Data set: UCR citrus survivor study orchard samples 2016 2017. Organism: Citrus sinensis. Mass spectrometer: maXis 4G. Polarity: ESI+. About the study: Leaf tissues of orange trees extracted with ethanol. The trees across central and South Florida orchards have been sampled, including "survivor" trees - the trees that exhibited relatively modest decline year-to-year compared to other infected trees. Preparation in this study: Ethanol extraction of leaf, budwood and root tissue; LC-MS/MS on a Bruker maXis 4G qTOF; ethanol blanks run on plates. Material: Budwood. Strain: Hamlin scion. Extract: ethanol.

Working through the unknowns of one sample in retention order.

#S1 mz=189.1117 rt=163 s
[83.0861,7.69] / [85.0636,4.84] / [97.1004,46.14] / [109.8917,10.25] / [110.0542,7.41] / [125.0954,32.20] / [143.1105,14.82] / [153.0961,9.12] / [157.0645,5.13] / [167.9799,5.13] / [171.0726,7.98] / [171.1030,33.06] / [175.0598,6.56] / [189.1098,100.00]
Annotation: Losses from the precursor: CH2O2 + H2O to 125.0954. Small ions: 97.1004 C7H13+, 83.0861 C6H11+.

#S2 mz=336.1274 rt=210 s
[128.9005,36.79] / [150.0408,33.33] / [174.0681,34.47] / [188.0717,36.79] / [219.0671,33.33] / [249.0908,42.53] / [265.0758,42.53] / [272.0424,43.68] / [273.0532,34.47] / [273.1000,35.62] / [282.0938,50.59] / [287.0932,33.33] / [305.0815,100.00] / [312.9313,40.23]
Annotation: Losses from the precursor: 3 H2O to 282.0938.

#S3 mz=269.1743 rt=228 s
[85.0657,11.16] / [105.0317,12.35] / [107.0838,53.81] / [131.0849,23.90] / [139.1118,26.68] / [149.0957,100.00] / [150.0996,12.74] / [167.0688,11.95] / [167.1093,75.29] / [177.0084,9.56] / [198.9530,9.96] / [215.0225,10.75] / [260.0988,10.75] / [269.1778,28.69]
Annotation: Likely formula C15H24O4 ([M+H]+, ion C15H25O4+).

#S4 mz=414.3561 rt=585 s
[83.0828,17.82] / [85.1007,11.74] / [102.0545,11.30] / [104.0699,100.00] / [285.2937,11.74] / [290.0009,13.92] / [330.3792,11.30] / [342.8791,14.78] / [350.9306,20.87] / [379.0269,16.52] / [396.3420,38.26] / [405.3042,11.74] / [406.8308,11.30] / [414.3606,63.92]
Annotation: Ion formula probably C24H48NO4+.
